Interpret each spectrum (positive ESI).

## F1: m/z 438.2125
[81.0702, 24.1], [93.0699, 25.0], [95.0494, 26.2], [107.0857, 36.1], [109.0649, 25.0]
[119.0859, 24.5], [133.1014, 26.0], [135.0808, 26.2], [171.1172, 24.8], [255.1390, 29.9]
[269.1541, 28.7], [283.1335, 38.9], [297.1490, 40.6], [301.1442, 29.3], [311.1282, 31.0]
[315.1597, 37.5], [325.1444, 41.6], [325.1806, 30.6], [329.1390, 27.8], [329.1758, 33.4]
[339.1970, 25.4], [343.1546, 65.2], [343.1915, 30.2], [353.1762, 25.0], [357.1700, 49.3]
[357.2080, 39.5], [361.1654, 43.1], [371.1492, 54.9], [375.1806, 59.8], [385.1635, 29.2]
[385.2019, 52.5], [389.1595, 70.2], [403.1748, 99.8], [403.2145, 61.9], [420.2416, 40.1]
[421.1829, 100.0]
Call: Likely formula C22H28O8 ([M+NH4]+, ion C22H32NO8+). (p = 0.97). It comes off at 7.7 min.
Peaks:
- m/z 81.0702 C6H9+
- m/z 93.0699 C7H9+
- m/z 95.0494 C6H7O+
- m/z 107.0857 C8H11+
- m/z 109.0649 C7H9O+
- m/z 119.0859 C9H11+
- m/z 133.1014 C10H13+
- m/z 135.0808 C9H11O+
- m/z 171.1172 C13H15+
- m/z 255.1390 C17H19O2+ loss of C5H13NO6
- m/z 269.1541 C18H21O2+ loss of C4H11NO6
- m/z 297.1490 C19H21O3+ loss of C3H11NO5
- m/z 301.1442 C18H21O4+ loss of C4H11NO4
- m/z 311.1282 C19H19O4+ loss of C3H13NO4
- m/z 315.1597 C19H23O4+ loss of C3H9NO4
- m/z 325.1444 C20H21O4+ loss of C2H11NO4
- m/z 325.1806 C21H25O3+ loss of CH7NO5
- m/z 329.1390 C19H21O5+ loss of C3H11NO3
- m/z 329.1758 C20H25O4+ loss of C2H7NO4
- m/z 343.1546 C20H23O5+ loss of C2H9NO3
- m/z 343.1915 C21H27O4+ loss of CH5NO4
- m/z 357.1700 C21H25O5+ loss of CH7NO3
- m/z 361.1654 C20H25O6+ loss of C2H7NO2
- m/z 371.1492 C21H23O6+ loss of CH9NO2
- m/z 375.1806 C21H27O6+ loss of CH5NO2
- m/z 389.1595 C21H25O7+ loss of CH7NO
- m/z 403.1748 C22H27O7+ loss of H2O + NH3

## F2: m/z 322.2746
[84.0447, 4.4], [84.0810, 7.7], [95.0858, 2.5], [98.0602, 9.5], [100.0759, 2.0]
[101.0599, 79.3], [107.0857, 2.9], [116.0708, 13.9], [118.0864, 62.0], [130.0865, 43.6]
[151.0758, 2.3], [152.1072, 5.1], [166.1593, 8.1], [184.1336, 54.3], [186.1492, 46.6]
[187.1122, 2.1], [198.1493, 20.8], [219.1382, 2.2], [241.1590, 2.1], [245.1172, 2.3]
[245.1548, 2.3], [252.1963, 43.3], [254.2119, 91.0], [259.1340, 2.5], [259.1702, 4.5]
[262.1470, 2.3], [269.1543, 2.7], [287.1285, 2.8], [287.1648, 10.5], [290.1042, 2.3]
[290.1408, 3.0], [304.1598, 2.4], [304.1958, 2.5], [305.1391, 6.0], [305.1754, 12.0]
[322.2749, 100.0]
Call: Likely formula C20H35NO2 ([M+H]+, ion C20H36NO2+). (p = 0.89). It comes off at 7.8 min.
Peaks:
- m/z 84.0447 C4H6NO+
- m/z 84.0810 C5H10N+
- m/z 98.0602 C5H8NO+
- m/z 101.0599 C5H9O2+
- m/z 116.0708 C5H10NO2+
- m/z 118.0864 C5H12NO2+
- m/z 130.0865 C6H12NO2+ loss of C14H24
- m/z 152.1072 C9H14NO+ loss of C11H22O
- m/z 166.1593 C11H20N+ loss of C9H16O2
- m/z 184.1336 C10H18NO2+ loss of C10H18
- m/z 186.1492 C10H20NO2+ loss of C10H16
- m/z 198.1493 C11H20NO2+ loss of C9H16
- m/z 252.1963 C15H26NO2+ loss of C5H10
- m/z 254.2119 C15H28NO2+ loss of C5H8
- m/z 322.2749 precursor

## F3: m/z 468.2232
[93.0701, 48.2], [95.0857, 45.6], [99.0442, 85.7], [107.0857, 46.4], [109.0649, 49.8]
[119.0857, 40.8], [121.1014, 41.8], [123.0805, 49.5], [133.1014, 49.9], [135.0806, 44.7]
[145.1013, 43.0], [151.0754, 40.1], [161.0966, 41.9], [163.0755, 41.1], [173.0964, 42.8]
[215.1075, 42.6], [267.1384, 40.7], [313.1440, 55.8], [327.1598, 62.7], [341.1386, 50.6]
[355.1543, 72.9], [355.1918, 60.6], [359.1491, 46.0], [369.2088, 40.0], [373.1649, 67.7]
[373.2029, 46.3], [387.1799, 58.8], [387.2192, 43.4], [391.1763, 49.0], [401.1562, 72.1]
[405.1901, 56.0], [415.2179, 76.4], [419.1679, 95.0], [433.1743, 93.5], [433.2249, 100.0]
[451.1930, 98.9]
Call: Likely formula C23H30O9 ([M+NH4]+, ion C23H34NO9+). (p = 0.96). It comes off at 7.8 min.
Peaks:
- m/z 93.0701 C7H9+
- m/z 95.0857 C7H11+
- m/z 99.0442 C5H7O2+
- m/z 107.0857 C8H11+
- m/z 109.0649 C7H9O+
- m/z 119.0857 C9H11+
- m/z 121.1014 C9H13+
- m/z 123.0805 C8H11O+
- m/z 133.1014 C10H13+
- m/z 135.0806 C9H11O+
- m/z 145.1013 C11H13+
- m/z 151.0754 C9H11O2+
- m/z 161.0966 C11H13O+
- m/z 163.0755 C10H11O2+
- m/z 173.0964 C12H13O+
- m/z 215.1075 C14H15O2+
- m/z 327.1598 C20H23O4+ loss of C3H11NO5
- m/z 341.1386 C20H21O5+ loss of C3H13NO4
- m/z 355.1543 C21H23O5+ loss of C2H11NO4
- m/z 355.1918 C22H27O4+ loss of CH7NO5
- m/z 359.1491 C20H23O6+ loss of C3H11NO3
- m/z 373.1649 C21H25O6+ loss of C2H9NO3
- m/z 387.1799 C22H27O6+ loss of CH7NO3
- m/z 391.1763 C21H27O7+ loss of C2H7NO2
- m/z 405.1901 C22H29O7+ loss of CH5NO2

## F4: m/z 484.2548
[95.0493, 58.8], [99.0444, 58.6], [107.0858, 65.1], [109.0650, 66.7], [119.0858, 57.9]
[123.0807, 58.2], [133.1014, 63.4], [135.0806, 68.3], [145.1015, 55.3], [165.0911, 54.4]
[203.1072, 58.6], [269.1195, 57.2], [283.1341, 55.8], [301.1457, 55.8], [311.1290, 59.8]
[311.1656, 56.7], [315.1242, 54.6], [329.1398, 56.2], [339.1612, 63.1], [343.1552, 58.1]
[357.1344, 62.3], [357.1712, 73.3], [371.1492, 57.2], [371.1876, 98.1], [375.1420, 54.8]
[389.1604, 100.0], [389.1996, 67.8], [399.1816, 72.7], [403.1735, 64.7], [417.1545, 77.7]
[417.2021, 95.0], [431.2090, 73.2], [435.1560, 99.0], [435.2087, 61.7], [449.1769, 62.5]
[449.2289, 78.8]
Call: Likely formula C24H34O9 ([M+NH4]+, ion C24H38NO9+). It comes off at 7.9 min.

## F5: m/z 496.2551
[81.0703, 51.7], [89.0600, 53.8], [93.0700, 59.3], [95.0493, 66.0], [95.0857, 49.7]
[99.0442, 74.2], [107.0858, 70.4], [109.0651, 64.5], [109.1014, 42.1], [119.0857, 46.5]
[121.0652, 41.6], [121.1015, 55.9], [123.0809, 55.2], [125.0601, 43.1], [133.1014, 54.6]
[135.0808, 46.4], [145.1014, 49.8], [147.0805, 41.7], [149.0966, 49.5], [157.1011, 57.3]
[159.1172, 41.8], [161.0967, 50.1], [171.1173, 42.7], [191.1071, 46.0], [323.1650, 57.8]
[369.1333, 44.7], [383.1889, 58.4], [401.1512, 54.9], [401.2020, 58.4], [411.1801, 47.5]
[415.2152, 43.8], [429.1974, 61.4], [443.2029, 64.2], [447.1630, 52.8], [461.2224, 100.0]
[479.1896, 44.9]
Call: Likely formula C25H34O9 ([M+NH4]+, ion C25H38NO9+). This scan alone may not settle the call. (p = 0.78). It comes off at 7.9 min.
Peaks:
- m/z 81.0703 C6H9+
- m/z 89.0600 C4H9O2+
- m/z 93.0700 C7H9+
- m/z 95.0493 C6H7O+
- m/z 95.0857 C7H11+
- m/z 99.0442 C5H7O2+
- m/z 107.0858 C8H11+
- m/z 109.0651 C7H9O+
- m/z 109.1014 C8H13+
- m/z 119.0857 C9H11+
- m/z 121.0652 C8H9O+
- m/z 121.1015 C9H13+
- m/z 123.0809 C8H11O+
- m/z 125.0601 C7H9O2+
- m/z 133.1014 C10H13+
- m/z 135.0808 C9H11O+
- m/z 145.1014 C11H13+
- m/z 147.0805 C10H11O+
- m/z 149.0966 C10H13O+
- m/z 157.1011 C12H13+
- m/z 159.1172 C12H15+
- m/z 161.0967 C11H13O+
- m/z 171.1173 C13H15+
- m/z 191.1071 C12H15O2+
- m/z 411.1801 C24H27O6+ loss of CH11NO3

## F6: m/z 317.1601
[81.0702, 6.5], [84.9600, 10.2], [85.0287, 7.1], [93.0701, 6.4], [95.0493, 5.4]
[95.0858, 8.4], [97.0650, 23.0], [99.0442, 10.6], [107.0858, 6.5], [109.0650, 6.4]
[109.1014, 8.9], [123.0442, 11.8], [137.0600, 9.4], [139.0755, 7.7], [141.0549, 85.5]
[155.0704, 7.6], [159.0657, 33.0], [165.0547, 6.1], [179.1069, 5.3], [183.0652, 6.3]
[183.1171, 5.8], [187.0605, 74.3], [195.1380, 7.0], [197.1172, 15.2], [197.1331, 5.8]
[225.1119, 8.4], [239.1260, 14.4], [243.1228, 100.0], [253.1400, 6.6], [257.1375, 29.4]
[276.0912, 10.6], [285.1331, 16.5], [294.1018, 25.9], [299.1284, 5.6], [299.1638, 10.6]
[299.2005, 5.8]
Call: Likely formula C15H24O7 ([M+H]+, ion C15H25O7+). (p = 0.88). It comes off at 7.9 min.
Peaks:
- m/z 81.0702 C6H9+
- m/z 85.0287 C4H5O2+
- m/z 93.0701 C7H9+
- m/z 95.0493 C6H7O+
- m/z 95.0858 C7H11+
- m/z 97.0650 C6H9O+
- m/z 99.0442 C5H7O2+
- m/z 107.0858 C8H11+
- m/z 109.0650 C7H9O+
- m/z 109.1014 C8H13+
- m/z 123.0442 C7H7O2+ loss of C8H18O5
- m/z 137.0600 C8H9O2+ loss of C7H16O5
- m/z 139.0755 C8H11O2+ loss of C7H14O5
- m/z 141.0549 C7H9O3+ loss of C8H16O4
- m/z 155.0704 C8H11O3+ loss of C7H14O4
- m/z 159.0657 C7H11O4+ loss of C8H14O3
- m/z 165.0547 C9H9O3+ loss of C6H16O4
- m/z 179.1069 C11H15O2+ loss of C4H10O5
- m/z 183.0652 C9H11O4+ loss of C6H14O3
- m/z 183.1171 C14H15+ loss of CH10O7
- m/z 187.0605 C8H11O5+ loss of C7H14O2
- m/z 195.1380 C12H19O2+ loss of C3H6O5
- m/z 197.1172 C11H17O3+ loss of C4H8O4
- m/z 225.1119 C12H17O4+ loss of C3H8O3
- m/z 243.1228 C12H19O5+ loss of C3H6O2
- m/z 285.1331 C14H21O6+ loss of CH4O

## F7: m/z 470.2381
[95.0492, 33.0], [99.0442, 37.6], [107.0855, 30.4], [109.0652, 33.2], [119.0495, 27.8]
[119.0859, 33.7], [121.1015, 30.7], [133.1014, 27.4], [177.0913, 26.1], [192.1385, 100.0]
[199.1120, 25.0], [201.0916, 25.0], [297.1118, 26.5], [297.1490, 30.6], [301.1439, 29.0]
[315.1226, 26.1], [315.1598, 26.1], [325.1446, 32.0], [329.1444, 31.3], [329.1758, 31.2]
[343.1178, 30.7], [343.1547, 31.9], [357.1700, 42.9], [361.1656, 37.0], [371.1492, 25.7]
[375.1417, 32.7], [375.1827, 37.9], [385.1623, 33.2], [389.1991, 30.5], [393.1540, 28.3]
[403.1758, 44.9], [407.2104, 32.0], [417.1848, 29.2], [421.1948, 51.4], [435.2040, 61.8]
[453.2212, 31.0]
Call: Tentative composition C23H36NO9+. (p = 0.54). It comes off at 7.9 min.
Peaks:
- m/z 95.0492 C6H7O+
- m/z 99.0442 C5H7O2+
- m/z 107.0855 C8H11+
- m/z 109.0652 C7H9O+
- m/z 119.0495 C8H7O+
- m/z 119.0859 C9H11+
- m/z 121.1015 C9H13+
- m/z 133.1014 C10H13+
- m/z 177.0913 C11H13O2+
- m/z 192.1385 C12H18NO+
- m/z 199.1120 C14H15O+
- m/z 201.0916 C13H13O2+
- m/z 325.1446 C20H21O4+ loss of C3H15NO5
- m/z 329.1758 C20H25O4+ loss of C3H11NO5
- m/z 343.1547 C20H23O5+ loss of C3H13NO4
- m/z 357.1700 C21H25O5+ loss of C2H11NO4
- m/z 361.1656 C20H25O6+ loss of C3H11NO3
- m/z 371.1492 C21H23O6+ loss of C2H13NO3
- m/z 393.1540 C20H25O8+ loss of C3H11NO
- m/z 403.1758 C22H27O7+ loss of CH9NO2

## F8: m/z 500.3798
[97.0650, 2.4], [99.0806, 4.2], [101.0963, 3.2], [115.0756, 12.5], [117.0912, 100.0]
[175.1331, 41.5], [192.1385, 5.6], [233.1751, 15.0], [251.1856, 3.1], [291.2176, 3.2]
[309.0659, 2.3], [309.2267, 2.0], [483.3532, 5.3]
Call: Likely PPG (8), CC(O)COC(C)COC(C)COC(C)COC(C)COC(C)COC(C)COC(C)CO (C24H50O9, [M+NH4]+). Class: Organooxygen compounds. (p = 0.77). It comes off at 7.9 min.
Peaks:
- m/z 99.0806 C6H11O+
- m/z 115.0756 C6H11O2+
- m/z 117.0912 C6H13O2+
- m/z 175.1331 C9H19O3+
- m/z 192.1385 C12H18NO+
- m/z 233.1751 C12H25O4+
- m/z 483.3532 C24H51O9+ loss of NH3
Structure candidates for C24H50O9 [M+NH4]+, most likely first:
- PPG (8), CC(O)COC(C)COC(C)COC(C)COC(C)COC(C)COC(C)COC(C)CO: 0.77
- OCCCOCCCOCCCOCCCOCCCOCCCOCCCOCCCO: 0.05
- CC(O)COC(C)COC(C)COC(C)COCC(C)OCC(C)OCC(C)OCC(C)O: 0.04
- not listed: 0.14

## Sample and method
Source given for the study: environmental samples
Acquired on: Q Exactive
Study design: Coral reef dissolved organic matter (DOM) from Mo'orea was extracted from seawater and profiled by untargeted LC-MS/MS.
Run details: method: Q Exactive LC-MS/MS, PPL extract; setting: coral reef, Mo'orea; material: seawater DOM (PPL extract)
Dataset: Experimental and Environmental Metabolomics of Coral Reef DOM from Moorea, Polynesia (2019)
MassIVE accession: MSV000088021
